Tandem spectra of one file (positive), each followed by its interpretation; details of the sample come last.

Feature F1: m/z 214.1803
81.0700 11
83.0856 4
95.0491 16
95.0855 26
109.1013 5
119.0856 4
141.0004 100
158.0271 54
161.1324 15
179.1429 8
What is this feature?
The ion is C12H24NO2+. Some main peaks are unassigned, so the spectrum may be mixed. RT 8.6 min.

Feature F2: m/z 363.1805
225.1280 38 C16H17O+
243.1378 40 C16H19O2+
271.1331 34 C17H19O3+ loss of C3H8O3
285.1487 41 C18H21O3+ loss of C2H6O3
303.1584 36 C18H23O4+ loss of C2H4O2
313.1429 31 C19H21O4+ loss of CH6O2
331.1539 34 C19H23O5+ loss of CH4O
345.1722 47
345.2048 37
363.1792 100 C20H27O6+ (precursor)
Which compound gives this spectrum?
C20H27O6+; most likely C20H26O6 as [M+H]+. No structure assigned. (p = 0.87). RT 8.6 min.

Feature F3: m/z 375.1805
119.0855 21 C9H11+
187.1121 18 C13H15O+
269.1534 22 C18H21O2+
297.1485 19 C19H21O3+ loss of C2H6O3
297.1788 19
315.1593 23 C19H23O4+ loss of C2H4O2
325.1429 22 C20H21O4+ loss of CH6O2
357.1685 21 C21H25O5+ loss of H2O
357.2065 37
375.1787 100 C21H27O6+ (precursor)
Identity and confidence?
The ion is C21H27O6+. (p = 0.96). RT 8.7 min.
Possible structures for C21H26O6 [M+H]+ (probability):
  COC(=O)C1CCC(=O)C2C1(C)CCC1C(=O)OC(c3ccoc3)CC12C 0.07
  COC(=O)C1CC(=O)CC2C1(C)CCC1C(=O)OC(c3ccoc3)CC12C 0.06
  COC(=O)C1C2CCC3C45CC(c6ccoc6)OC4OC(O2)C13CCC5C 0.04
  other 0.83

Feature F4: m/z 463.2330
105.0700 54 C8H9+
107.0856 74 C8H11+
121.0647 55 C8H9O+
121.1009 33 C9H13+
123.0806 59 C8H11O+
133.1013 62 C10H13+
157.1012 55 C12H13+
173.0963 56 C12H13O+
311.1635 59 C20H23O3+
463.2361 100 C25H35O8+ (precursor)
Identity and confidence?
Tentative composition C25H35O8+. (p = 0.85). RT 8.7 min.

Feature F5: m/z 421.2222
107.0854 97 C8H11+
109.0648 89 C7H9O+
123.0807 80 C8H11O+
131.0855 88 C10H11+
149.0959 80 C10H13O+
269.1540 80 C18H21O2+
283.1697 93 C19H23O2+
343.1911 92 C21H27O4+ loss of C2H6O3
403.2116 91 C23H31O6+ loss of H2O
421.2285 100
Annotation?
Tentative composition C23H33O7+. (p = 0.88). RT 8.8 min.

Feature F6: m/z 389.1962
105.0698 16 C8H9+
162.1274 24
282.1158 40
311.1637 19 C20H23O3+ loss of C2H6O3
329.1741 18 C20H25O4+ loss of C2H4O2
343.1895 17 C21H27O4+ loss of CH2O2
357.1700 26 C21H25O5+ loss of CH4O
371.1851 36 C22H27O5+ loss of H2O
371.2243 17
389.1963 100 C22H29O6+ (precursor)
Identity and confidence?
The ion is C22H29O6+. (p = 1.00). RT 8.8 min.

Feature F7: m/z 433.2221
95.0856 67 C7H11+
107.0855 65 C8H11+
119.0856 89 C9H11+
135.0803 68 C9H11O+
145.1014 64 C11H13+
157.1014 63 C12H13+
161.0956 68 C11H13O+
171.1174 71 C13H15+
401.1954 71 C23H29O6+ loss of CH4O
415.2093 100
Identity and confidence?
Tentative composition C24H33O7+. (p = 0.88). RT 8.9 min.

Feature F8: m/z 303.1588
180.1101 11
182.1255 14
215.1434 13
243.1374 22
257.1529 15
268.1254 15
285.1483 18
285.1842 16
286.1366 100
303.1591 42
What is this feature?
Tentative composition C18H23O4+. RT 8.9 min.

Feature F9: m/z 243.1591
81.0700 16 C6H9+
105.0699 13 C8H9+
119.0856 13 C9H11+
123.1168 14 C9H15+
147.1168 79 C11H15+ loss of C2H8O4
157.1012 14 C12H13+ loss of CH10O4
165.1274 35 C11H17O+ loss of C2H6O3
175.1118 19 C12H15O+ loss of CH8O3
193.1224 14 C12H17O2+ loss of CH6O2
229.1435 100 C12H21O4+ loss of CH2
What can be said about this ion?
Tentatively the lipid FA 12:2;O2 methyl ester (C13H22O4, [M+H]+). (p = 0.55). RT 8.9 min.

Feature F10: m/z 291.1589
157.1012 40 C12H13+
159.1176 38 C12H15+
171.1168 34 C13H15+
185.1327 36 C14H17+
231.1375 49 C15H19O2+ loss of C2H4O2
235.0090 31
245.1534 33 C16H21O2+ loss of CH2O2
273.1490 45 C17H21O3+ loss of H2O
273.1849 54
291.1591 100 C17H23O4+ (precursor)
Which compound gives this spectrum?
The ion is C17H23O4+. (p = 1.00). RT 8.9 min.

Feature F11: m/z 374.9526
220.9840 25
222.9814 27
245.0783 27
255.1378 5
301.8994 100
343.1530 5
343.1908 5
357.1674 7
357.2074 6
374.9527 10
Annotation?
Tentative formulas, best first: C16H9BrClN2O2+ 0.59. Top candidate: [M+H]+ of C16H8BrClN2O2. RT 9.0 min.

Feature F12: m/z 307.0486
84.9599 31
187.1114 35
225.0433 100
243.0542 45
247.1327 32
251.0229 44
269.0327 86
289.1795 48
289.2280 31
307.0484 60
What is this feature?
Likely metal adduct ion. A better scan would help confirm this. (p = 0.86). RT 9.0 min.

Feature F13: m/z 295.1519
119.0857 17 C9H11+
121.1010 17 C9H13+
157.1012 16 C12H13+
161.0969 16 C11H13O+
175.1118 23 C12H15O+
203.1063 18 C13H15O2+ loss of CH9NaO3
217.1232 18 C14H17O2+ loss of H7NaO3
249.1478 16
277.1788 21
295.1511 100 C14H24NaO5+ (precursor)
Identity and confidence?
C14H24NaO5+; most likely C14H24O5 as [M+Na]+. No structure assigned. This ion alone may not settle the call. (p = 0.89). RT 9.2 min.

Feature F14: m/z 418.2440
185.0957 32 C13H13O+
199.1116 42 C14H15O+
217.1223 31 C14H17O2+
227.1066 55 C15H15O2+
245.1171 49
259.1326 68
277.1433 100
293.1738 42 C17H25O4+
309.1689 39 C17H25O5+
337.1643 68 C18H25O6+ loss of C2H11NO2
Identity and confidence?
C20H36NO8+; most likely C20H32O8 as [M+NH4]+. No structure assigned. (p = 0.97). RT 9.2 min.

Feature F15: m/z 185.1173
79.0544 22 C6H7+
81.0700 14 C6H9+
83.0492 4 C5H7O+
83.0856 39 C6H11+
93.0699 10 C7H9+ loss of C3H8O3
97.1012 100 C7H13+ loss of C3H4O3
107.0855 34 C8H11+ loss of C2H6O3
111.0804 4
125.0960 53 C8H13O+ loss of C2H4O2
135.0803 9 C9H11O+ loss of CH6O2
Annotation?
Tentatively COC(=O)CCCCCCCC(=O)O (C10H18O4, [M+H-H2O]+). (p = 0.60). RT 9.2 min.
Possible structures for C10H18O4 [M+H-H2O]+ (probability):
  COC(=O)CCCCCCCC(=O)O 0.60
  Sebacic acid, O=C(O)CCCCCCCCC(=O)O 0.06
  other 0.34

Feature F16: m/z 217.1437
79.0544 6 C6H7+
83.0856 15 C6H11+
93.0699 7 C7H9+
97.1012 66 C7H13+
107.0855 28 C8H11+
125.0960 100 C8H13O+ loss of C3H8O3
135.0803 23 C9H11O+ loss of C2H10O3
153.0910 21 C9H13O2+ loss of C2H8O2
157.1223 9 C9H17O2+ (*CCCCCCCC(=O)OC)
203.1276 65 C10H19O4+ loss of CH2
Best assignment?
[M+H]+ of C11H20O4, probably Dimethyl azelate, COC(=O)CCCCCCCC(=O)OC. Class: Fatty Acyls. (p = 0.71). RT 9.3 min.
Possible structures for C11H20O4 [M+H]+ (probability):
  Dimethyl azelate, COC(=O)CCCCCCCC(=O)OC 0.71
  10-Methoxy-10-oxodecanoic acid, COC(=O)CCCCCCCCC(=O)O 0.04
  other 0.25

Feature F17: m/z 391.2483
97.0647 4 C6H9O+
113.0598 4 C6H9O2+
135.0806 4 C9H11O+
149.0233 15 C8H5O3+
181.1223 31 C11H17O2+
183.1380 4 C11H19O2+
209.1172 43 C12H17O3+
313.1805 4 C20H25O3+ loss of C3H10O2
373.1998 4
391.2491 100 C23H35O5+ (precursor)
Annotation?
C23H35O5+; most likely C23H34O5 as [M+H]+. No structure assigned. (p = 0.83). RT 9.3 min.

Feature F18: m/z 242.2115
81.0701 19 C6H9+
93.0701 14 C7H9+
95.0855 24 C7H11+
159.9690 22
175.1479 18 C13H19+ loss of CH9NO2
177.9800 14
210.1855 25 C13H24NO+ loss of CH4O
224.1734 24
225.1853 14 C14H25O2+ loss of NH3
242.2117 100 C14H28NO2+ (precursor)
What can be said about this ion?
C14H28NO2+; most likely C14H27NO2 as [M+H]+. No structure assigned. (p = 0.80). RT 9.4 min.
Possible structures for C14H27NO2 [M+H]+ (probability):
  methyl (Z)-13-aminotridec-8-enoate, COC(=O)CCCCCCC=CCCCCN 0.44
  methyl 2-[1-(aminomethyl)-4-tert-butylcyclohexyl]acetate, COC(=O)CC1(CN)CCC(C(C)(C)C)CC1 0.05
  other 0.51

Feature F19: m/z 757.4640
95.0498 1
133.1004 1
145.1008 1
248.2011 3 C16H26NO+
661.4208 5 C40H57N2O6+ loss of C2H8O4
679.4317 14 C40H59N2O7+ loss of C2H6O3
697.4420 30 C40H61N2O8+ loss of C2H4O2
697.5621 1
739.4533 11 C42H63N2O9+ loss of H2O
757.4638 100 C42H65N2O10+ (precursor)
Annotation?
C42H65N2O10+; most likely C42H64N2O10 as [M+H]+. No structure assigned. (p = 0.73). RT 9.4 min.
Possible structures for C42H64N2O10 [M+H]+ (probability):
  CNCCNCC1(O)C2OC(=O)C=C2C2C(CC3(O)C2(C)CCC2C3(O)CC3CC(C(C)C4CCCC4)CCC4C(O)CCC2(C=O)C34OC(C)=O)C1O (in silico) 0.05
  CNCCNCC1(O)C2OC(=O)C=C2C2C(CC3(OC(C)=O)C2(C)CCC2C3(O)CC3CC(C(C)C4CCCC4)CCC4C(O)CCC2(C=O)C34O)C1O (in silico) 0.03
  CNCCNCC1(O)C2OC(=O)C=C2C2C(CC3(O)C2(C)CCC2C3(O)CC3CC(C(C)C4CCCC4)CCC4C(OC(C)=O)CCC2(C=O)C34O)C1O (in silico) 0.03
  other 0.89

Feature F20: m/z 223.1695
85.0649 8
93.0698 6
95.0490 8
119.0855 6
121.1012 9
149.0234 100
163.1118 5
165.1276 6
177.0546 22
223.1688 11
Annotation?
The ion is C14H23O2+. Some main peaks are unassigned, so the spectrum may be mixed. RT 9.4 min.

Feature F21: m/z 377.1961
107.0852 26 C8H11+
133.1011 30 C10H13+
171.1166 33 C13H15+
267.1377 27 C18H19O2+
285.1479 31 C18H21O3+ loss of C3H8O3
299.1643 38 C19H23O3+ loss of C2H6O3
317.1749 33 C19H25O4+ loss of C2H4O2
345.1696 38 C20H25O5+ loss of CH4O
359.1824 33
377.1947 100 C21H29O6+ (precursor)
Annotation?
C21H29O6+; most likely C21H28O6 as [M+H]+. No structure assigned. Class: Prenol lipids. (p = 0.82). RT 9.5 min.

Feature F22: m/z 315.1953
119.0858 16 C9H11+
145.1018 17 C11H13+
157.1015 17 C12H13+
254.2477 45
255.1373 25 C17H19O2+ loss of C3H8O
255.1748 20 C18H23O+ loss of C2H4O2
283.1689 27 C19H23O2+ loss of CH4O
297.1483 25
297.1846 40 C20H25O2+ loss of H2O
315.1955 100 C20H27O3+ (precursor)
Identity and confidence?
The ion is C20H27O3+. (p = 0.99). RT 9.5 min.

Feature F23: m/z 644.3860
81.0701 3
85.0287 8 C4H5O2+
91.0389 7 C3H7O3+
95.0855 12 C7H11+
109.1010 8 C8H13+
145.0492 4 C6H9O4+
163.0600 4 C6H11O5+
211.2061 18 C14H27O+
285.2421 100 C17H33O3+
303.2513 15
Best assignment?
Tentative composition C29H58NO14+. RT 9.5 min.

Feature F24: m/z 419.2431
95.0857 89 C7H11+
105.0699 91 C8H9+
107.0853 66 C8H11+
109.1012 69 C8H13+
119.0855 59 C9H11+
121.1011 72 C9H13+
131.0854 63 C10H11+
145.1011 62 C11H13+
384.3270 100
401.2334 65 C24H33O5+ loss of H2O
Which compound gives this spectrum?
The ion is C24H35O6+. (p = 0.97). RT 9.5 min.

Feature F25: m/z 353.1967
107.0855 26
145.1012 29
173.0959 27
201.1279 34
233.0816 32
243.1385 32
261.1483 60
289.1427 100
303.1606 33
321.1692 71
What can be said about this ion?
Tentative formulas, best first: C19H29O6+ 0.55. Top candidate: [M+H]+ of C19H28O6. Assuming C19H29O6+: fragments: 321.1692 C18H25O5+, 303.1606 C18H23O4+, 289.1427 C17H21O4+, 261.1483 C16H21O3+, 243.1385 C16H19O2+, 201.1279 C14H17O+, 173.0959 C12H13O+, 145.1012 C11H13+, 107.0855 C8H11+. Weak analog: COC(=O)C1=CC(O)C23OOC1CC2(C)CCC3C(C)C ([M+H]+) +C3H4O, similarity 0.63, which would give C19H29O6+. RT 9.5 min.

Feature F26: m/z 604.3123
81.0337 100 C5H5O+
111.0442 16 C6H7O2+
153.0545 22 C8H9O3+
189.0907 7 C12H13O2+
299.0909 6 C17H15O5+
359.1492 20 C20H23O6+
389.1605 6 C21H25O7+
499.2314 8 C28H35O8+
569.2724 14 C32H41O9+ loss of H2O + NH3
587.2872 28 C32H43O10+ loss of NH3
Identity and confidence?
C32H46NO10+; most likely C32H42O10 as [M+NH4]+. No structure assigned. (p = 0.89). RT 9.6 min.

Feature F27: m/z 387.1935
107.0856 83 C8H11+
109.0649 82 C7H9O+
119.0856 71 C9H11+
121.1010 71 C9H13+
133.1015 66 C10H13+
157.1014 72 C12H13+
171.1169 80 C13H15+
309.1837 74
355.1906 72
369.2065 100
What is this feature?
C21H32KO4+; most likely C21H32O4 as [M+K]+. No structure assigned. (p = 0.81). RT 9.6 min.

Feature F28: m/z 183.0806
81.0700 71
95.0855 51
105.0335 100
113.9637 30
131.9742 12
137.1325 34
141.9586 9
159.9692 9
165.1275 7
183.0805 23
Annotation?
[M+H]+ of C13H10O, probably Benzophenone, O=C(c1ccccc1)c1ccccc1. RT 9.6 min.

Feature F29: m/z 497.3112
81.0700 15 C6H9+
93.0700 16 C7H9+
95.0492 19 C6H7O+
107.0855 17 C8H11+
109.0648 15 C7H9O+
109.1012 100 C8H13+
121.1011 11 C9H13+
123.1166 13 C9H15+
151.1117 12 C10H15O+
155.0705 14 C8H11O3+
What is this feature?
C27H45O8+; most likely C27H44O8 as [M+H]+. No structure assigned. (p = 0.84). RT 9.7 min.

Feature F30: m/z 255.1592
95.0856 74 C7H11+
109.1013 60 C8H13+
121.1013 54 C9H13+
127.1118 57 C8H15O+
135.1168 46 C10H15+
161.1325 46 C12H17+ loss of C2H6O4
177.1639 47 C13H21+ loss of CH2O4
195.1380 61 C12H19O2+ loss of C2H4O2
219.1747 70
237.1850 100
Identity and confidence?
Tentative composition C14H23O4+. May be an in-source fragment. (p = 0.54). RT 9.7 min.

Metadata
Source given for the study: environmental samples
Acquired on: Q Exactive
Extract: solid phase extraction (PPL), methanol
Method: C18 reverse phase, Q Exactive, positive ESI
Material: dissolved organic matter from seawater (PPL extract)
Project: Lab ETNP 2017 and 2018
